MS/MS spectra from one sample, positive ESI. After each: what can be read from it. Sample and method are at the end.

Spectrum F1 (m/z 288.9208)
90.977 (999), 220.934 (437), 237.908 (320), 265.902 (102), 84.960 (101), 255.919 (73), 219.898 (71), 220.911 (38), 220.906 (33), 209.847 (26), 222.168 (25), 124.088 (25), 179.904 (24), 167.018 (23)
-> Likely inorganic or metal-containing ion. Confidence 0.80. Eluted at 4.4 min.

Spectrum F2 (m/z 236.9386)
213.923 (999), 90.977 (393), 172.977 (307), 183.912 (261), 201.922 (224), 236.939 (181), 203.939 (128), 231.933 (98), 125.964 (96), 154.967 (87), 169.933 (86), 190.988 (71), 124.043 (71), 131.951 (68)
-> Likely inorganic or metal-containing ion. Confidence 0.80. Eluted at 4.5 min.

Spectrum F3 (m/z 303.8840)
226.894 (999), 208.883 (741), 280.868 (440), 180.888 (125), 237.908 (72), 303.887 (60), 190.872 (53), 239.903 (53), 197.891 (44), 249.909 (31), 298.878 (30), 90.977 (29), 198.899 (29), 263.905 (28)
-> Likely inorganic or metal-containing ion. Confidence 0.80. Eluted at 4.5 min.

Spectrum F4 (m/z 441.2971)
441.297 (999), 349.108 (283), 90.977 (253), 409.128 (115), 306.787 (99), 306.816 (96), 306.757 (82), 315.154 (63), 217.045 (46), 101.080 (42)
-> Best ion formula, uncertain: C26H42NaO4+. This scan alone may not settle the call. Eluted at 4.5 min.

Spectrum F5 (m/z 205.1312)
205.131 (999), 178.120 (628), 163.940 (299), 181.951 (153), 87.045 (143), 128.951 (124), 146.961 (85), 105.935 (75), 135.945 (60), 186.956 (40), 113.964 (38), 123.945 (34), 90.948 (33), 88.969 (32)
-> Likely inorganic or metal-containing ion. This scan alone may not settle the call. Confidence 0.78. Eluted at 4.5 min.

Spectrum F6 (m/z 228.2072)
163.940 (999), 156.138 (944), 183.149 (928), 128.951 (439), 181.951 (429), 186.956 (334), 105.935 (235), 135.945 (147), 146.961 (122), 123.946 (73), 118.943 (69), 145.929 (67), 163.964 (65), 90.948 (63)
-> Likely inorganic or metal-containing ion. Confidence 0.80. Eluted at 4.5 min.

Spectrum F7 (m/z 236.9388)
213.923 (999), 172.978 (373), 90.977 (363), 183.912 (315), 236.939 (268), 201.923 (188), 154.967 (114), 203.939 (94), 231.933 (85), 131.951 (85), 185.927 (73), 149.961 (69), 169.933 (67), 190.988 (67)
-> Likely inorganic or metal-containing ion. Confidence 0.80. Eluted at 4.6 min.

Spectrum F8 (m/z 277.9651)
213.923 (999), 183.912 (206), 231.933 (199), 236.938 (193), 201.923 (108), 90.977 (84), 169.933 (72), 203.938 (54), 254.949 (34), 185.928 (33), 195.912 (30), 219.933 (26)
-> Likely inorganic or metal-containing ion. Confidence 0.80. Eluted at 4.6 min.

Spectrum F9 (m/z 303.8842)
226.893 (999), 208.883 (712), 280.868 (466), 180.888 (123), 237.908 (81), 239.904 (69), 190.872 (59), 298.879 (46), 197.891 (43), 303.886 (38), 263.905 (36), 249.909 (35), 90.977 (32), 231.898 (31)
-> Likely inorganic or metal-containing ion. Confidence 0.80. Eluted at 4.6 min.

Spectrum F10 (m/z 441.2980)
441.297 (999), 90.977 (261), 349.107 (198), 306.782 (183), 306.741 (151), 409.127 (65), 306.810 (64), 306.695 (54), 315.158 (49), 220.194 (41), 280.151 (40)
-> Best ion formula, uncertain: C26H42NaO4+. This scan alone may not settle the call. Eluted at 4.6 min.

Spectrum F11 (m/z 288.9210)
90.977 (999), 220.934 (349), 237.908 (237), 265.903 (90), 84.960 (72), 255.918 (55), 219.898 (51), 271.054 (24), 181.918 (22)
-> Likely inorganic or metal-containing ion. Confidence 0.80. Eluted at 4.6 min.

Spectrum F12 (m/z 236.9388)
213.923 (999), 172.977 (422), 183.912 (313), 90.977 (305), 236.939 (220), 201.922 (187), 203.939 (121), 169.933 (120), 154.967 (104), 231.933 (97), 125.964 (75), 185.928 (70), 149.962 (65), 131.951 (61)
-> Likely inorganic or metal-containing ion. Confidence 0.80. Eluted at 4.6 min.

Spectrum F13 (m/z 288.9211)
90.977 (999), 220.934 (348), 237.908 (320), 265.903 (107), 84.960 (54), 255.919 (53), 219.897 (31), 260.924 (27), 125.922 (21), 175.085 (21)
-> Likely inorganic or metal-containing ion. Confidence 0.80. Eluted at 4.7 min.

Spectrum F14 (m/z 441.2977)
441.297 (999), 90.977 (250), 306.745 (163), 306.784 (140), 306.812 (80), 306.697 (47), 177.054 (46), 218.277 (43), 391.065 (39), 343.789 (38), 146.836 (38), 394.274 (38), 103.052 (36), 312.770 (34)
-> Best ion formula, uncertain: C26H42NaO4+. This scan alone may not settle the call. Eluted at 4.7 min.

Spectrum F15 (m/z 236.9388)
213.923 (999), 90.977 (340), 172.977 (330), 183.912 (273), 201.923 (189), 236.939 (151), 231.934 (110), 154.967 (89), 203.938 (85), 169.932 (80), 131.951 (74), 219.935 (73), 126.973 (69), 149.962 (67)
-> Likely inorganic or metal-containing ion. Confidence 0.80. Eluted at 4.7 min.

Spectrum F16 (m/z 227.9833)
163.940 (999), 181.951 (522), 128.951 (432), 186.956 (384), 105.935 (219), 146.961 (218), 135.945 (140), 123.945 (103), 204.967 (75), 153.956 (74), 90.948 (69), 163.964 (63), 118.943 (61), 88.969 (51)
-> Likely inorganic or metal-containing ion. Confidence 0.80. Eluted at 4.7 min.

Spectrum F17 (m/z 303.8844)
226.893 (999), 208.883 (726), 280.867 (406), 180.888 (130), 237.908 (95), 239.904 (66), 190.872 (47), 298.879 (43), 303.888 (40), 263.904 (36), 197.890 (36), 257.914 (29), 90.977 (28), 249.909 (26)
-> Likely inorganic or metal-containing ion. Confidence 0.80. Eluted at 4.7 min.

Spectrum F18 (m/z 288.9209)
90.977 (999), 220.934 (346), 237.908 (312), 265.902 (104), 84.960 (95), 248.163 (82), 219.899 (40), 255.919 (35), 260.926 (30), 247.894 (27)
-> Likely inorganic or metal-containing ion. Confidence 0.80. Eluted at 4.8 min.

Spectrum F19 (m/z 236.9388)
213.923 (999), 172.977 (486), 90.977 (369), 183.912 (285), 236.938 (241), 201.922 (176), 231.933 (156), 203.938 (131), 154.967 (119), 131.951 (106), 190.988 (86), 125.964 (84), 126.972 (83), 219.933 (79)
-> Likely inorganic or metal-containing ion. Confidence 0.80. Eluted at 4.8 min.

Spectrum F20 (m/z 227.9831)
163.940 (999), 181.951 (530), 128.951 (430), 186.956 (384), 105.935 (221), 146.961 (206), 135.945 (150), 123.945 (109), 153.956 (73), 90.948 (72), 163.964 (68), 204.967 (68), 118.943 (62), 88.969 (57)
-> Likely inorganic or metal-containing ion. Confidence 0.80. Eluted at 4.8 min.

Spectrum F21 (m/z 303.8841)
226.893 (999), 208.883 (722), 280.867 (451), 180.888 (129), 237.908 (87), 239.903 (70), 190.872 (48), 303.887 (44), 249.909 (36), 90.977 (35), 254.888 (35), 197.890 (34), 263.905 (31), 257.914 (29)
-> Likely inorganic or metal-containing ion. Confidence 0.80. Eluted at 4.8 min.

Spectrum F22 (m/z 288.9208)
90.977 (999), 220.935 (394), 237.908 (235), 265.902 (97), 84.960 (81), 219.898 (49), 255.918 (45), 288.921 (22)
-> Likely inorganic or metal-containing ion. Confidence 0.80. Eluted at 4.9 min.

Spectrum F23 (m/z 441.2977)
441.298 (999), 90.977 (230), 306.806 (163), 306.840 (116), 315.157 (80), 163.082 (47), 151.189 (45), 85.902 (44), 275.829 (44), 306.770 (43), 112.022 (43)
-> Best ion formula, uncertain: C26H42NaO4+. This scan alone may not settle the call. Eluted at 4.9 min.

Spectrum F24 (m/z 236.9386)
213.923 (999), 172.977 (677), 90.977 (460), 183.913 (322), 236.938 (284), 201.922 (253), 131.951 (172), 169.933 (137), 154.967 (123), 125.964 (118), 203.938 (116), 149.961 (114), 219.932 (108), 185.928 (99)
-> Likely inorganic or metal-containing ion. Confidence 0.80. Eluted at 4.9 min.

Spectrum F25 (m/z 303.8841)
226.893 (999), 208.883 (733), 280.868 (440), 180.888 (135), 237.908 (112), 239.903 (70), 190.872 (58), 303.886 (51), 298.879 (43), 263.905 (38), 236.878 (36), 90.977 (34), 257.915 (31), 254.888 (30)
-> Likely inorganic or metal-containing ion. Confidence 0.80. Eluted at 4.9 min.

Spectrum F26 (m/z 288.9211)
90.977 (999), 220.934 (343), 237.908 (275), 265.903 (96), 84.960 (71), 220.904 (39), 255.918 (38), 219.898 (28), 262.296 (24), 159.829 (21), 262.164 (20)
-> Likely inorganic or metal-containing ion. Confidence 0.80. Eluted at 4.9 min.

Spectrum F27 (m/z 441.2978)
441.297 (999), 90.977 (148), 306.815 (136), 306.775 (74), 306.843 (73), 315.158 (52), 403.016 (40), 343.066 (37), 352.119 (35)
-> Best ion formula, uncertain: C26H42NaO4+. This scan alone may not settle the call. Eluted at 5.0 min.

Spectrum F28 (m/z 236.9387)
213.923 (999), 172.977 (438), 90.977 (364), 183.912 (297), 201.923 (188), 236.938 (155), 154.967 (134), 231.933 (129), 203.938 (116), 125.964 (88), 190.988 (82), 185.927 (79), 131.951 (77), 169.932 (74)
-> Likely inorganic or metal-containing ion. Confidence 0.80. Eluted at 5.0 min.

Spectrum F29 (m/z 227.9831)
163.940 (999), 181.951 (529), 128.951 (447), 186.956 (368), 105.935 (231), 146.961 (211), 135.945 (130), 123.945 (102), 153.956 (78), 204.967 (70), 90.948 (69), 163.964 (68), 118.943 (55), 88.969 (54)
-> Likely inorganic or metal-containing ion. Confidence 0.80. Eluted at 5.0 min.

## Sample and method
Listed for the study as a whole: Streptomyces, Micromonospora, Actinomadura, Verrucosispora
MS platform: Q Exactive
Study design: Marine actinomycete strains isolated from sediments were cultured under identical conditions and their ethyl acetate crude extracts profiled by untargeted LC-MS/MS. The study compares metabolite profiles across strains and genera to assess the influence of taxonomy.
Preparation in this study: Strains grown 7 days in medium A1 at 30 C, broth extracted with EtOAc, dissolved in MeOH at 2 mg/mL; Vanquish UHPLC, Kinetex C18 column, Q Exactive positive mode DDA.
Sample: medium: medium A1; material: bacterial culture crude extract; time: 7 days; method: Q Exactive, C18, positive mode; extract: ethyl acetate; strain: PTE-057
Data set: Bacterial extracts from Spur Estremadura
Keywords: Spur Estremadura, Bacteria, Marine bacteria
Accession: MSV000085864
